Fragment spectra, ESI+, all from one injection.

{"spectrum_id": 1, "selected_ion_mz": 754.5339, "z": "1+", "mass_to_charge": [79.0545,81.0702,93.0701,95.0855,107.0854,109.1013,121.1015,135.1169,169.0258,184.0737,330.2514,386.2779,597.4885,642.5171], "i": [143,261,129,206,99,99,85,46,160,143,56,95,999,114], "label": ["C6H7+","C6H9+","C7H9+","C7H11+","C8H11+","C8H13+","C9H13+","C10H15+","C4H10O5P+","C5H15NO4P+","","","",""]}
-> Likely the lipid PA 39:5 (C42H73O8P, [M+NH4]+). It comes off at 7.6 min.

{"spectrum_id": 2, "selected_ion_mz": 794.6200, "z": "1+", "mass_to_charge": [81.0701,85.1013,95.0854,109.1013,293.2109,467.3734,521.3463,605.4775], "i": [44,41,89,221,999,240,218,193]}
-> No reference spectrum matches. No formula scored well. Low-mass fragments fit 109.1013 C8H13+, 95.0854 C7H11+. It comes off at 6.8 min.

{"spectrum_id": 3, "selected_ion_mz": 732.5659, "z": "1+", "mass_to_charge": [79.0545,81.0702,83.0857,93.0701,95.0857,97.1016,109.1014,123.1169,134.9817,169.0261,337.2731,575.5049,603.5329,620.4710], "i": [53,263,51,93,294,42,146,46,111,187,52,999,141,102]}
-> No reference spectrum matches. No formula scored well. Low-mass fragments fit 109.1014 C8H13+, 95.0857 C7H11+, 93.0701 C7H9+, 83.0857 C6H11+, 81.0702 C6H9+, 79.0545 C6H7+. It comes off at 6.9 min.

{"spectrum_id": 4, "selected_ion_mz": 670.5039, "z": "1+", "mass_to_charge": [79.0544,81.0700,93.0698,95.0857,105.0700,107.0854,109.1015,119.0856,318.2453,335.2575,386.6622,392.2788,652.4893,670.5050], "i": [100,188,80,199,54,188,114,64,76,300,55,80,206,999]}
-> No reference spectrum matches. Candidate ion formulas, none certain: C36H68N3O8+ (score 0.12, explains 89%). Low-mass fragments fit 119.0856 C9H11+, 109.1015 C8H13+, 107.0854 C8H11+, 105.0700 C8H9+, 95.0857 C7H11+, 93.0698 C7H9+, 81.0700 C6H9+, 79.0544 C6H7+. It comes off at 6.6 min.

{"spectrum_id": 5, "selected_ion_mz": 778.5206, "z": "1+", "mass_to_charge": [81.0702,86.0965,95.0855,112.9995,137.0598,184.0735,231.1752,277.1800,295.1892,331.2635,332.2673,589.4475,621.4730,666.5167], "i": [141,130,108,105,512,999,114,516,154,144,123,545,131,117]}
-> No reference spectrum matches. No formula scored well. Low-mass fragments fit 95.0855 C7H11+, 86.0965 C5H12N+, 81.0702 C6H9+. It comes off at 7.3 min.

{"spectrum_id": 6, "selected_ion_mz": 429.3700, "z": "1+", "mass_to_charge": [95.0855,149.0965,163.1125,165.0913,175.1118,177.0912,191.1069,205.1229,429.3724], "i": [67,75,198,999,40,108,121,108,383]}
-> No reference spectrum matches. Candidate ion formulas, none certain: C24H49N2O4+ (score 0.40, explains 86%). Low-mass fragments fit 163.1125 C11H15O+, 149.0965 C10H13O+, 95.0855 C7H11+. It comes off at 6.5 min.

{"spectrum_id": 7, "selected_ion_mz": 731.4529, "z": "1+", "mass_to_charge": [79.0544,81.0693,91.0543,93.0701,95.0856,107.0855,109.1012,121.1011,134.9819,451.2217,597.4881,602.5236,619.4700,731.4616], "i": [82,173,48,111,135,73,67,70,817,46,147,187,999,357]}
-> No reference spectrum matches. No formula scored well. Low-mass fragments fit 121.1011 C9H13+, 109.1012 C8H13+, 107.0855 C8H11+, 95.0856 C7H11+, 93.0701 C7H9+, 81.0693 C6H9+, 79.0544 C6H7+. It comes off at 7.7 min.

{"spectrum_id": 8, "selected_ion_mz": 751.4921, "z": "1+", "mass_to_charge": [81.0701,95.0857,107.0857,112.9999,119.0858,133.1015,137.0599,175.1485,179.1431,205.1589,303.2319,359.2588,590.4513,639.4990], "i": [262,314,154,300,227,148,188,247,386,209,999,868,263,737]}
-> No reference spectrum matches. Candidate ion formulas, none certain: C42H72O9P+ (score 0.38, explains 95%). Low-mass fragments fit 133.1015 C10H13+, 119.0858 C9H11+, 107.0857 C8H11+, 95.0857 C7H11+, 81.0701 C6H9+. It comes off at 7.2 min.

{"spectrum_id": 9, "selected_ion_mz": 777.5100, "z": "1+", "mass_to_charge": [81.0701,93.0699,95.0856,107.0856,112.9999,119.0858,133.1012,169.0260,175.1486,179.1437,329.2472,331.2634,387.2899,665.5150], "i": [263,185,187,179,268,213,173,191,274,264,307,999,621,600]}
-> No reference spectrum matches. No formula scored well. Low-mass fragments fit 133.1012 C10H13+, 119.0858 C9H11+, 107.0856 C8H11+, 95.0856 C7H11+, 93.0699 C7H9+, 81.0701 C6H9+. It comes off at 7.3 min.

{"spectrum_id": 10, "selected_ion_mz": 652.5515, "z": "1+", "mass_to_charge": [81.0702,83.0858,93.0701,95.0858,97.1013,99.0806,109.1013,121.1013,147.1174,279.2319,339.2903,353.2699,495.4059,617.5146], "i": [358,192,164,465,209,176,184,226,175,225,999,386,286,290], "label": ["C6H9+","C6H11+","C7H9+","C7H11+","C7H13+","C6H11O+","C8H13+","C9H13+","C11H15+","C18H31O2+","C21H39O3+","C21H37O4+","C30H55O5+","C39H69O5+ loss of H2O + NH3"]}
-> Best ion formula, uncertain: C39H74NO6+. It comes off at 7.0 min.

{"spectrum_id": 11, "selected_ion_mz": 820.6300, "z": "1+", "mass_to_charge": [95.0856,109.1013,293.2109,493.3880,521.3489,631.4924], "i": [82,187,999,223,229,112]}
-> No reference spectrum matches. No formula scored well. Low-mass fragments fit 109.1013 C8H13+, 95.0856 C7H11+. It comes off at 6.8 min.

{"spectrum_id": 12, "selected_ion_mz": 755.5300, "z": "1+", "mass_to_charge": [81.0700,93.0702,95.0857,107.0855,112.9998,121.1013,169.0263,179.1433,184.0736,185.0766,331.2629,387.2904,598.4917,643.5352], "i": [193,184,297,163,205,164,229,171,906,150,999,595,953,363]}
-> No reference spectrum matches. No formula scored well. Low-mass fragments fit 121.1013 C9H13+, 107.0855 C8H11+, 95.0857 C7H11+, 93.0702 C7H9+, 81.0700 C6H9+. It comes off at 7.7 min.

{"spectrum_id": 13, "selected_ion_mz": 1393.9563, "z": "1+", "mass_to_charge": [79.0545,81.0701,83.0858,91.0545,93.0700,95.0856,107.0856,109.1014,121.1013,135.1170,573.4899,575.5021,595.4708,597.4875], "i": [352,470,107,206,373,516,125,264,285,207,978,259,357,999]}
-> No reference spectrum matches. No formula scored well. Low-mass fragments fit 135.1170 C10H15+, 121.1013 C9H13+, 109.1014 C8H13+, 107.0856 C8H11+, 95.0856 C7H11+, 93.0700 C7H9+, 91.0545 C7H7+, 83.0858 C6H11+, 81.0701 C6H9+, 79.0545 C6H7+. Commonly read as 91.0545 (benzyl or tropylium), though other structures fit. It comes off at 7.7 min.

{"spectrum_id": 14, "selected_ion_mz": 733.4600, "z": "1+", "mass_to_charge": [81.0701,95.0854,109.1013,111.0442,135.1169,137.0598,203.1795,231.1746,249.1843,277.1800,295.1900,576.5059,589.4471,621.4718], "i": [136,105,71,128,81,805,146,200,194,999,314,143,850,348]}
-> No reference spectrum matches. No formula scored well. Low-mass fragments fit 135.1169 C10H15+, 111.0442 C6H7O2+, 109.1013 C8H13+, 95.0854 C7H11+, 81.0701 C6H9+. It comes off at 7.3 min.

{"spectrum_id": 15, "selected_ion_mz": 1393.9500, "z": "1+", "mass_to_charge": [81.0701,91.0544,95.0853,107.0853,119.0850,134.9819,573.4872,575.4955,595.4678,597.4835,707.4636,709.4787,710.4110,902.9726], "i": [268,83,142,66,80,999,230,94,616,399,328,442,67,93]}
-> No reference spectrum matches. No formula scored well. Low-mass fragments fit 119.0850 C9H11+, 107.0853 C8H11+, 95.0853 C7H11+, 91.0544 C7H7+, 81.0701 C6H9+. It comes off at 7.0 min.

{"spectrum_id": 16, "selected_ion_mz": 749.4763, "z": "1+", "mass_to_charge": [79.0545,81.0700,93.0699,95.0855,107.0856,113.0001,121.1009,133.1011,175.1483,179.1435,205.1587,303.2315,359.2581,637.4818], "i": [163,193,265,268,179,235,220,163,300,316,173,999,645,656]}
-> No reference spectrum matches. Candidate ion formulas, none certain: C42H70O9P+ (score 0.35, explains 100%). Low-mass fragments fit 133.1011 C10H13+, 121.1009 C9H13+, 107.0856 C8H11+, 95.0855 C7H11+, 93.0699 C7H9+, 81.0700 C6H9+, 79.0545 C6H7+. It comes off at 6.8 min.

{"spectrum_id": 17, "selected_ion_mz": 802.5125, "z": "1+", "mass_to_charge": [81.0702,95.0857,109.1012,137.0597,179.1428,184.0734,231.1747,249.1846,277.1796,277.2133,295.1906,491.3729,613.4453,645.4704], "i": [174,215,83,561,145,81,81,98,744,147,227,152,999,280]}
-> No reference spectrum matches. No formula scored well. Low-mass fragments fit 109.1012 C8H13+, 95.0857 C7H11+, 81.0702 C6H9+. It comes off at 6.8 min.

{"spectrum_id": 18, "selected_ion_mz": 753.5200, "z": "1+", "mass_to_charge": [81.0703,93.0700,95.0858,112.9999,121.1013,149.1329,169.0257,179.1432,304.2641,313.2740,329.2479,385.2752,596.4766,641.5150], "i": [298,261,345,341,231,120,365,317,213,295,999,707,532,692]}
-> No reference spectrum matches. Candidate ion formulas, none certain: C41H74N2O8P+ (score 0.12, explains 100%). Low-mass fragments fit 149.1329 C11H17+, 121.1013 C9H13+, 95.0858 C7H11+, 93.0700 C7H9+, 81.0703 C6H9+. It comes off at 7.7 min.

{"spectrum_id": 19, "selected_ion_mz": 449.3420, "z": "1+", "mass_to_charge": [83.0858,97.1017,171.0809,187.0757,211.1116,213.0903,221.0975,225.0917,225.1269,227.1066,238.0987,239.1072,253.1227,449.3407], "i": [229,90,291,999,204,105,238,288,81,91,84,106,311,463], "label": ["C6H11+","C7H13+","C12H11O+","C12H11O2+","C15H15O+","C14H13O2+","","C15H13O2+","C16H17O+","C15H15O2+","","C16H15O2+","C17H17O2+","C31H45O2+ precursor"]}
-> Best ion formula, uncertain: C31H45O2+. It comes off at 6.3 min.
Structure candidates, most likely first: CC(=CCC1=C(C)C(=O)c2ccccc2C1=O)CCC=C(C)CCCC(C)CCCC(C)C as [M+H]+ 0.30; CC1=C(C=CC(C)(O)CCCC(C)CCCC(C)CCCC(C)C)C(=O)c2ccccc2C1=O as [M+H-H2O]+ 0.04; other 0.66

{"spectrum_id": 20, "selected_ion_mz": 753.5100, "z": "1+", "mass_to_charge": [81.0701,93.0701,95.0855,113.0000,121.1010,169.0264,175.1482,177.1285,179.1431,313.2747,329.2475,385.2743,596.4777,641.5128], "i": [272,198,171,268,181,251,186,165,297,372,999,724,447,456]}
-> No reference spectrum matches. Candidate ion formulas, none certain: C41H75N2O6P2+ (score 0.09, explains 100%). Low-mass fragments fit 121.1010 C9H13+, 95.0855 C7H11+, 93.0701 C7H9+, 81.0701 C6H9+. It comes off at 7.6 min.

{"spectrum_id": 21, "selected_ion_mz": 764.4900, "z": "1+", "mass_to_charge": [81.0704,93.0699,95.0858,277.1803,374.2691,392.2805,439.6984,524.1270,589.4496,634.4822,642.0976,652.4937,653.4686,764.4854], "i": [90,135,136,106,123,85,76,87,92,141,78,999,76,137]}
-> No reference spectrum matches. No formula scored well. Low-mass fragments fit 95.0858 C7H11+, 93.0699 C7H9+, 81.0704 C6H9+. It comes off at 7.4 min.

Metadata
Sample origin: Cucumis melo
Mass spectrometer: Q Exactive
Preparation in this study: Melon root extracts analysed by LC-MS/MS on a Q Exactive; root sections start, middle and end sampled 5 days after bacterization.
Treatment: Bacillus subtilis 3610
Time: 5 days
Material: root, start section
Title: bacterized roots
